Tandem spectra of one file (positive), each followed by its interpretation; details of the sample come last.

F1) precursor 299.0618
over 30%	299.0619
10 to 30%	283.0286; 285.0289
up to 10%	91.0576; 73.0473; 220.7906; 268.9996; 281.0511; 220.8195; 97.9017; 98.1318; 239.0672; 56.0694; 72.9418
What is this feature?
Reads as metal adduct ion. Confidence 0.52. tR 550 s.

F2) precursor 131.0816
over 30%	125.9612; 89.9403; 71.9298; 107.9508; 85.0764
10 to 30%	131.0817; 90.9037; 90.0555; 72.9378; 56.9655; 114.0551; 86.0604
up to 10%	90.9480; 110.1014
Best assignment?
C5H11N2O2+; most likely C5H10N2O2 as [M+H]+. No structure assigned. Some main peaks are unassigned, so the spectrum may be mixed. tR 37 s.

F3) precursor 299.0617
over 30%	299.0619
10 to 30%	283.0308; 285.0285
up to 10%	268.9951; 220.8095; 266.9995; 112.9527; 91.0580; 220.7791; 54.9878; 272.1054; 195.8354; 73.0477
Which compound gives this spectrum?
Reads as metal adduct ion. Confidence 0.52. tR 97 s.

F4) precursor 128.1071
over 30%	128.1071 [precursor]; 111.0919
10 to 30%	72.0813 [C4H10N+ loss of C3H4O]; 83.0858 [C6H11+ loss of CH3NO]; 58.0295 [C2H4NO+ loss of C5H10]; 86.0968 [C5H12N+ loss of C2H2O]; 55.0550 [C4H7+ loss of C3H7NO]; 69.0704 [C5H9+ loss of C2H5NO]; 60.0451 [C2H6NO+ loss of C5H8]; 70.0657 [C4H8N+ loss of C3H6O]
up to 10%	84.0812 [C5H10N+ loss of C2H4O]; 58.0659 [C3H8N+ loss of C4H6O]; 83.0605; 100.0762 [C5H10NO+ loss of C2H4]
Best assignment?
The ion is C7H14NO+. Confidence 0.99. tR 596 s.

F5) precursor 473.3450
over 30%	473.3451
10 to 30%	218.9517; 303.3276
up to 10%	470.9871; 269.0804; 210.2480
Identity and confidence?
The ion is C24H50NaO7+. Another ion of the same compound would help confirm this. tR 341 s.

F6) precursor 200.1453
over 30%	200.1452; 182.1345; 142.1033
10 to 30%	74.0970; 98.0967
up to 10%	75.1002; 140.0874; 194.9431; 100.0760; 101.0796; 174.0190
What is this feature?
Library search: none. No confident formula. Mass differences fit H2O to 182.1345. Small ions: 98.0967 C6H12N+, 74.0970 C4H12N+. tR 23 s.

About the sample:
Sample origin: Escherichia coli
MS platform: Q Exactive HF
Study design: Pulldown of small molecules binding E. coli CutA from cell extracts of Synechococcus elongatus delta cutA or E. coli wild type. Extracts were incubated with CutA or without protein (control), then extracted with ethyl acetate and analysed by LC-MS.
Strain: BW25113
Material: cell extract
Extract: ethyl acetate, resuspended in 50% methanol
Genotype: wild type
Treatment: no protein control
Project: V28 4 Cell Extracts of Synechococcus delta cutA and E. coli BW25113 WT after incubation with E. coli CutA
